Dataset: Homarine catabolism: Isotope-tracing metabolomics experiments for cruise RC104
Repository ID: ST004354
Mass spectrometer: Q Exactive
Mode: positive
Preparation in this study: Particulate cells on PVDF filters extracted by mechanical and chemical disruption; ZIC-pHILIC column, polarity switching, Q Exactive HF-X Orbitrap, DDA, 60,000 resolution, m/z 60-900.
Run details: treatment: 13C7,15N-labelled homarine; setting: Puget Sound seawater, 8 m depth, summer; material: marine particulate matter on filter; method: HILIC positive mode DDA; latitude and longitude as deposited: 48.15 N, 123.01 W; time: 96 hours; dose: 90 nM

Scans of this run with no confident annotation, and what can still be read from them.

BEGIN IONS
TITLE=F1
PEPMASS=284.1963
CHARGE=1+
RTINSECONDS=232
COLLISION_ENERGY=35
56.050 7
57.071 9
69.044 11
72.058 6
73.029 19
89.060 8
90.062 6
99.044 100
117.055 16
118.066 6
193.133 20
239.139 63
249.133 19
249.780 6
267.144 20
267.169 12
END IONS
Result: Ion formula probably C14H26N3O3+. This scan alone may not settle the call. Confidence 0.84.
Assigned peaks: 56.050: C3H6N+; 57.071: C4H9+; 69.044: C3H5N2+; 73.029: C3H5O2+; 99.044: C5H7O2+; 117.055: C5H9O3+; 118.066: C8H8N+; 193.133: C11H17N2O+ (loss of C3H9NO2); 239.139: C12H19N2O3+ (loss of C2H7N)

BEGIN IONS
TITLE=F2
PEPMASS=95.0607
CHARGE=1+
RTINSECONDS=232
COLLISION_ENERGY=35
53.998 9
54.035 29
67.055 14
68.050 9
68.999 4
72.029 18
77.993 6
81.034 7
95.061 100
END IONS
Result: Mass differences fit HCN to 68.050. Low-mass fragments fit 68.050 C4H6N+, 67.055 C5H7+.

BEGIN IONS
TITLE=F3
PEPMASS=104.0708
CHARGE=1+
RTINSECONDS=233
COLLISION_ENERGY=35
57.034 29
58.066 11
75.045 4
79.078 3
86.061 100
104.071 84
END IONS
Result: [M+H]+ of C4H9NO2, probably 3-aminoisobutanoic acid, CC(CN)C(=O)O. Confidence 0.80.
Assigned peaks: 57.034: C3H5O+ (loss of CH5NO); 58.066: C3H8N+ (loss of CH2O2); 75.045: C3H7O2+ (loss of CH3N); 86.061: C4H8NO+ (loss of H2O); 104.071: C4H10NO2+ precursor
Candidates for C4H9NO2 [M+H]+, with the chance of each: 3-aminoisobutanoic acid, CC(CN)C(=O)O: 80%; not listed: 20%

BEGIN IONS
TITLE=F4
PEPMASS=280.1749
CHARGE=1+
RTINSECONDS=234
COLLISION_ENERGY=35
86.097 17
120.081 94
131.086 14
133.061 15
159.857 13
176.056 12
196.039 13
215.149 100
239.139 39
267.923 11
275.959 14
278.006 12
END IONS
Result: Low-mass fragments fit 131.086 C10H11+, 120.081 C8H10N+, 86.097 C5H12N+. Commonly read as 120.081 (phenylalanine immonium), 86.097 (leucine or isoleucine immonium), though other structures fit.

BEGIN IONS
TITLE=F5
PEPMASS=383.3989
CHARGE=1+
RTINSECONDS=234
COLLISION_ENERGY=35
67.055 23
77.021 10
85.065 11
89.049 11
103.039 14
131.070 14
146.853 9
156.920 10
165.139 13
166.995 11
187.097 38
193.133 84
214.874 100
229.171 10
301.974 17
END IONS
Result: Low-mass fragments fit 165.139 C10H17N2+, 131.070 C6H11O3+, 103.039 C4H7O3+, 85.065 C5H9O+, 67.055 C5H7+.

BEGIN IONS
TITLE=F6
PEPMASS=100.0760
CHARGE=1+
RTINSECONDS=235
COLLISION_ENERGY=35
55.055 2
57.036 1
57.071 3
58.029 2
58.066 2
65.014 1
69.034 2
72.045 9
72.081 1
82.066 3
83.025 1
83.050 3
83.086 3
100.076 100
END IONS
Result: Likely formula C5H9NO ([M+H]+, ion C5H10NO+). Confidence 0.88.
Assigned peaks: 55.055: C4H7+ (loss of CH3NO); 57.071: C4H9+ (loss of HNCO); 58.029: C2H4NO+ (loss of C3H6); 58.066: C3H8N+ (loss of C2H2O); 69.034: C4H5O+ (loss of CH5N); 72.045: C3H6NO+ (loss of C2H4); 72.081: C4H10N+ (loss of CO); 82.066: C5H8N+ (loss of H2O); 83.050: C5H7O+ (loss of NH3); 100.076: C5H10NO+ precursor
Candidates for C5H9NO [M+H]+, with the chance of each: Butyl isocyanate, CCCCN=C=O: 17%; 4-ethylazetidin-2-one, CCC1CC(=O)N1: 7%; not listed: 76%

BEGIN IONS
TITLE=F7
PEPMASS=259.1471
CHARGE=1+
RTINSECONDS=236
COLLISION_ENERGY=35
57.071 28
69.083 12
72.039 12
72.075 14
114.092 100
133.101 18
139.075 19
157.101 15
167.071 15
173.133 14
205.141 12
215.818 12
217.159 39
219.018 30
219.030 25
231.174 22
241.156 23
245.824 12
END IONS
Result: Low-mass fragments fit 157.101 C12H13+, 133.101 C10H13+, 114.092 C6H12NO+.

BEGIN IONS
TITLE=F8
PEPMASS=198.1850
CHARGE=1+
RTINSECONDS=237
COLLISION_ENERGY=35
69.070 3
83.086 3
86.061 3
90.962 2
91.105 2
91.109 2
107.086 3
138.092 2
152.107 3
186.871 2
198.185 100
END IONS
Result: Likely formula C12H23NO ([M+H]+, ion C12H24NO+). The spectrum may be mixed.

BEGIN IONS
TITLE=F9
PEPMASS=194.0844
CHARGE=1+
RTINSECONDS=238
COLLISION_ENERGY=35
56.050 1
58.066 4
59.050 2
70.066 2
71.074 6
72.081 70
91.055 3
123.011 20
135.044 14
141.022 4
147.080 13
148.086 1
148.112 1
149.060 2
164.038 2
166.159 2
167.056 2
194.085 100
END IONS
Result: Ion formula probably C7H16NO3S+. Confidence 0.77.
Assigned peaks: 58.066: C3H8N+; 72.081: C4H10N+; 91.055: C7H7+; 123.011: C3H7O3S+ (loss of C4H9N); 194.085: C7H16NO3S+ precursor

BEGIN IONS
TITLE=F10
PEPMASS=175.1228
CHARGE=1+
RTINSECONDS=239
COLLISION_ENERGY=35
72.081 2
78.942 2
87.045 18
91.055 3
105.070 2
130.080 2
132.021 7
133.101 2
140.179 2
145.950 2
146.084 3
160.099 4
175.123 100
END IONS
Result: Ion formula probably C11H15N2+.

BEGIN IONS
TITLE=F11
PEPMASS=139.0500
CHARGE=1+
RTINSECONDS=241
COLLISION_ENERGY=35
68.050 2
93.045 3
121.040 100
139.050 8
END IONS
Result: Likely formula C6H6N2O2 ([M+H]+, ion C6H7N2O2+). Confidence 0.84.
Assigned peaks: 121.040: C6H5N2O+ (loss of H2O); 139.050: C6H7N2O2+ precursor
Candidates for C6H6N2O2 [M+H]+, with the chance of each: Urocanic acid, O=C(O)C=Cc1cnc[nH]1: 34%; 2-aminonicotinic acid, Nc1ncccc1C(=O)O: 14%; Nicoxamat, O=C(NO)c1cccnc1: 12%; not listed: 40%

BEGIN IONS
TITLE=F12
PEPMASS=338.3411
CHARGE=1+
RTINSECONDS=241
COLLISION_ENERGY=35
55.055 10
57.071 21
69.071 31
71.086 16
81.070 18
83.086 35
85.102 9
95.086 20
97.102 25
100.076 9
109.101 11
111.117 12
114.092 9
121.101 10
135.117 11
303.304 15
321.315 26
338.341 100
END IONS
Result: Probably FA 22:1 amide, C22H43NO, as [M+H]+. Confidence 0.85.
Assigned peaks: 55.055: C4H7+; 57.071: C4H9+; 69.071: C5H9+; 71.086: C5H11+; 81.070: C6H9+; 83.086: C6H11+; 85.102: C6H13+; 95.086: C7H11+; 97.102: C7H13+; 100.076: C5H10NO+; 109.101: C8H13+; 111.117: C8H15+; 114.092: C6H12NO+; 121.101: C9H13+; 135.117: C10H15+; 338.341: C22H44NO+ precursor

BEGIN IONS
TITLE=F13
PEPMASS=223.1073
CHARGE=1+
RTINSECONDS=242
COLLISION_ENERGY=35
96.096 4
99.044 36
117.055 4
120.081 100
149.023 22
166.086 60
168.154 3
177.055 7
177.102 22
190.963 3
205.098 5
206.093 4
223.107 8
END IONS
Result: [M+H]+ of C11H14N2O3; probably Glycyl-phenylalanine, NCC(=O)NC(Cc1ccccc1)C(=O)O or a near isomer. Likely class: Carboxylic acids and derivatives. Confidence 0.89. The spectrum may be mixed.
Assigned peaks: 99.044: C5H7O2+; 117.055: C5H9O3+; 120.081: C8H10N+; 149.023: C8H5O3+ (loss of C3H10N2); 166.086: C9H12NO2+ (loss of C2H3NO); 177.055: C10H9O3+ (loss of CH6N2); 177.102: C10H13N2O+ (loss of CH2O2); 205.098: C11H13N2O2+ (loss of H2O); 223.107: C11H15N2O3+ precursor
Candidates for C11H14N2O3 [M+H]+, with the chance of each: Glycyl-phenylalanine, NCC(=O)NC(Cc1ccccc1)C(=O)O: 89%; not listed: 11%

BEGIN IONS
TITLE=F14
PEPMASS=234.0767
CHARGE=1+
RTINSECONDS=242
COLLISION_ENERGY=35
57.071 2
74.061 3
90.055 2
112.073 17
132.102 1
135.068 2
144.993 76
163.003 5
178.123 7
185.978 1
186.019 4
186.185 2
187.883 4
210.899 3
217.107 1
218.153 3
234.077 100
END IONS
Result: [M+Na]+ of C7H17NO4S; best candidate, uncertain: C[N+](C)(CCO)CCCS(=O)(=O)[O-]. Likely class: Organic sulfonic acids and derivatives. Confidence 0.54.
Assigned peaks: 112.073: C4H11NNaO+; 144.993: C3H6NaO3S+ (loss of C4H11NO); 163.003: C3H8NaO4S+ (loss of C4H9N); 234.077: C7H17NNaO4S+ precursor
Candidates for C7H17NO4S [M+Na]+, with the chance of each: C[N+](C)(CCO)CCCS(=O)(=O)[O-]: 54%; not listed: 46%

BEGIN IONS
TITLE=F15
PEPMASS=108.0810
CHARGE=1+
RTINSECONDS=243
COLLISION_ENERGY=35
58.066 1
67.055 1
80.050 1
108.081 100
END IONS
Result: Ion formula probably C7H10N+. Confidence 0.50.
Assigned peaks: 58.066: C3H8N+ (loss of C4H2); 67.055: C5H7+ (loss of C2H3N); 80.050: C5H6N+ (loss of C2H4); 108.081: C7H10N+ precursor
Candidates for C7H10N [M]+, with the chance of each: 1-ethylpyridin-1-ium, CC[n+]1ccccc1: 12%; not listed: 88%

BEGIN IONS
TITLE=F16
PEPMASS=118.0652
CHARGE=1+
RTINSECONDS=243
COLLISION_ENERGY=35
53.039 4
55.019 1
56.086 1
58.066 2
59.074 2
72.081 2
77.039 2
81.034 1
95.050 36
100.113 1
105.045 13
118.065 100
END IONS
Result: Ion formula probably C8H8N+.

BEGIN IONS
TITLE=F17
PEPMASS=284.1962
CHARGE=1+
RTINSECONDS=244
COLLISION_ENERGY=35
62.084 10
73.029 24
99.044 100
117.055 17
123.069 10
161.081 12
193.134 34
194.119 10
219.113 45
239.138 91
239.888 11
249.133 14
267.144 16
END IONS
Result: Ion formula probably C14H26N3O3+. This scan alone may not settle the call. Confidence 0.84.
Assigned peaks: 73.029: C3H5O2+; 99.044: C5H7O2+; 117.055: C5H9O3+; 123.069: C7H9NO+•; 193.134: C11H17N2O+ (loss of C3H9NO2); 194.119: C11H16NO2+ (loss of C3H10N2O)

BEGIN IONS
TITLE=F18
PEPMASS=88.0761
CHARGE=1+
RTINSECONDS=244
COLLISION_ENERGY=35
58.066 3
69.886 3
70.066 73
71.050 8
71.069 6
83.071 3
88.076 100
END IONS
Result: Mass differences fit NH3 to 71.050, H2O to 70.066. Low-mass fragments fit 71.050 C4H7O+, 70.066 C4H8N+. Commonly read as 70.066 (proline immonium), though other structures fit.

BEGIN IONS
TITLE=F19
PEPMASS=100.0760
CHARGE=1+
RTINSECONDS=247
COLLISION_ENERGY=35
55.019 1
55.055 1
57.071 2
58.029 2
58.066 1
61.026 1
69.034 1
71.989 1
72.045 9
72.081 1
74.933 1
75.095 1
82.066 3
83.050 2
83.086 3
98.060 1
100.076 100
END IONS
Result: Likely formula C5H9NO ([M+H]+, ion C5H10NO+). Confidence 0.87.
Assigned peaks: 55.019: C3H3O+ (loss of C2H7N); 55.055: C4H7+ (loss of CH3NO); 57.071: C4H9+ (loss of HNCO); 58.029: C2H4NO+ (loss of C3H6); 58.066: C3H8N+ (loss of C2H2O); 69.034: C4H5O+ (loss of CH5N); 72.045: C3H6NO+ (loss of C2H4); 72.081: C4H10N+ (loss of CO); 82.066: C5H8N+ (loss of H2O); 83.050: C5H7O+ (loss of NH3); 100.076: C5H10NO+ precursor
Candidates for C5H9NO [M+H]+, with the chance of each: Butyl isocyanate, CCCCN=C=O: 16%; 4-ethylazetidin-2-one, CCC1CC(=O)N1: 7%; not listed: 77%

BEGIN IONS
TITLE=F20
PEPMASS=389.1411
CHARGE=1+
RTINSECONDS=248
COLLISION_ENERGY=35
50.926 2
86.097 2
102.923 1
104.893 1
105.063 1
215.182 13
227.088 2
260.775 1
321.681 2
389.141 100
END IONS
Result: Mass differences fit C6H10O5 to 227.088. Low-mass fragments fit 86.097 C5H12N+.

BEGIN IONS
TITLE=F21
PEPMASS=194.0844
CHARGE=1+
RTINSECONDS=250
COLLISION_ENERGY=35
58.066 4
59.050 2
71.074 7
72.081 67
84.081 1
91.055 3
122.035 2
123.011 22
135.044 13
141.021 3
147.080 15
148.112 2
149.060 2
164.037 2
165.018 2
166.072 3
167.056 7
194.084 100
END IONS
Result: Ion formula probably C7H16NO3S+. Confidence 0.77.
Assigned peaks: 58.066: C3H8N+; 72.081: C4H10N+; 91.055: C7H7+; 123.011: C3H7O3S+ (loss of C4H9N); 194.084: C7H16NO3S+ precursor

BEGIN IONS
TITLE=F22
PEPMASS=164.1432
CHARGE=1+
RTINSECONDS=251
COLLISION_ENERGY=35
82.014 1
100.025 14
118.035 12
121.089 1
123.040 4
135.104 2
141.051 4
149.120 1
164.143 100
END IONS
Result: Ion formula probably C11H18N+. This spectrum alone may not be enough to confirm it.

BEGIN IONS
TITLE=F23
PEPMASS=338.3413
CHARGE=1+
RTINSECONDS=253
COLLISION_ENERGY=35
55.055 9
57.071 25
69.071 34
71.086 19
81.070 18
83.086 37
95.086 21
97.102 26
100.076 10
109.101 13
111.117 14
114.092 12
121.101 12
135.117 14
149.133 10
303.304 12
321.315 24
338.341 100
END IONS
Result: Likely formula C22H43NO ([M+H]+, ion C22H44NO+). Likely class: Fatty Acyls. Confidence 0.95.
Assigned peaks: 55.055: C4H7+; 57.071: C4H9+; 69.071: C5H9+; 71.086: C5H11+; 81.070: C6H9+; 83.086: C6H11+; 95.086: C7H11+; 97.102: C7H13+; 100.076: C5H10NO+; 109.101: C8H13+; 111.117: C8H15+; 114.092: C6H12NO+; 121.101: C9H13+; 135.117: C10H15+; 149.133: C11H17+; 303.304: C22H39+ (loss of H2O + NH3); 321.315: C22H41O+ (loss of NH3); 338.341: C22H44NO+ precursor

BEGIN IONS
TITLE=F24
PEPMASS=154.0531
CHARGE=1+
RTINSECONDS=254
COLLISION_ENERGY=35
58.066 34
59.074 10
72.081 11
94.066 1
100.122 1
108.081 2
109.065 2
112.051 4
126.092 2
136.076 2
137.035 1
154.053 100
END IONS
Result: No confident match or formula.

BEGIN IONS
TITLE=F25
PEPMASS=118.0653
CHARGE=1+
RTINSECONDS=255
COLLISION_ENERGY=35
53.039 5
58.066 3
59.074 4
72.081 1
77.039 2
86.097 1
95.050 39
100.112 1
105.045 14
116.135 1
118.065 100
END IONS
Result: Ion formula probably C8H8N+.
